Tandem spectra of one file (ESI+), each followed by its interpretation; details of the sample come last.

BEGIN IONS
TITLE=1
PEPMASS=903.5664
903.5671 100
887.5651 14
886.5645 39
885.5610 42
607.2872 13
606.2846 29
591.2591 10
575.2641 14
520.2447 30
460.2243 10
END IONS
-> Tentative composition C55H75N4O7+. This scan alone may not settle the call. RT = 521 s

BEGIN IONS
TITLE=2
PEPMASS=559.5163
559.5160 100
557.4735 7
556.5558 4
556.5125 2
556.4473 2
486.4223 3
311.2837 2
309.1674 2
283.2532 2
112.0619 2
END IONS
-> Likely inorganic or metal-containing ion. This scan alone may not settle the call. RT = 523 s

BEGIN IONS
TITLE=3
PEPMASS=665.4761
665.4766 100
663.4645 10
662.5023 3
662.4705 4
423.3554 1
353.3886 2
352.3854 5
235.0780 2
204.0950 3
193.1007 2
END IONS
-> Formula: undetermined. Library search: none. RT = 449 s

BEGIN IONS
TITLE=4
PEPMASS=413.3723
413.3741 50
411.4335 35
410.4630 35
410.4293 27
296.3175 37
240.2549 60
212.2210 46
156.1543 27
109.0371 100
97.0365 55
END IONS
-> Formula: undetermined. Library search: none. RT = 483 s

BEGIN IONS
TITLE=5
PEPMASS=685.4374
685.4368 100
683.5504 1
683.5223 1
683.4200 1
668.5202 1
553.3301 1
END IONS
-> The ion is C42H63NaO4P+. Another ion of the same compound would help confirm this. RT = 495 s

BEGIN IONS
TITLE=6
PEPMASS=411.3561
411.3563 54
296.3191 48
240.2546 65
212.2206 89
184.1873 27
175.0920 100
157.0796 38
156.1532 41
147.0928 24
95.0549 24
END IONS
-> Formula: undetermined. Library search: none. RT = 491 s

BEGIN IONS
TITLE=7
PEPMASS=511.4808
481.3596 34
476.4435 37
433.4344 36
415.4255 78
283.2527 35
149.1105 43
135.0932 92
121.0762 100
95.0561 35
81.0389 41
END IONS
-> Precursor loses H2O + NH3 to 476.4435. Small ions: 121.0762 C7H9N2+. Formula: undetermined. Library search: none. RT = 445 s

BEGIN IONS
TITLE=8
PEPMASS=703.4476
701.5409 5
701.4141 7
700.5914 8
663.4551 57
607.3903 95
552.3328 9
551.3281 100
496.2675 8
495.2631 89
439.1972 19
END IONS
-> Tentative composition C42H65NaO5P+. RT = 513 s.
Peaks:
  663.4551: C42H64O4P+
  551.3281: C34H48O4P+
  495.2631: C28H41NaO4P+

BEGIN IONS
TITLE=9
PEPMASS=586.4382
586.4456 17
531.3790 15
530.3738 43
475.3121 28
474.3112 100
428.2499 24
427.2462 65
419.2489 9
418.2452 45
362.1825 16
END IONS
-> Tentative composition C36H61NO3P+. This scan alone may not settle the call. RT = 475 s

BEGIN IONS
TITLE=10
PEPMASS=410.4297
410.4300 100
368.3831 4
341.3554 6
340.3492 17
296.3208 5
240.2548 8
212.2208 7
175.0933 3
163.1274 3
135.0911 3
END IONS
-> Formula: undetermined. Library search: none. RT = 476 s

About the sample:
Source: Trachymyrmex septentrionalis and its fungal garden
MS platform: impact HD
Material: fungus garden
Extract: dichloromethane:methanol 2:1
Latitude and longitude as deposited: 34.92 N, 79.35 W
Chamber: bottom
Title: Trachymyrmex septentrionalis fungus gardens - NJ2017-NC2019
Tags: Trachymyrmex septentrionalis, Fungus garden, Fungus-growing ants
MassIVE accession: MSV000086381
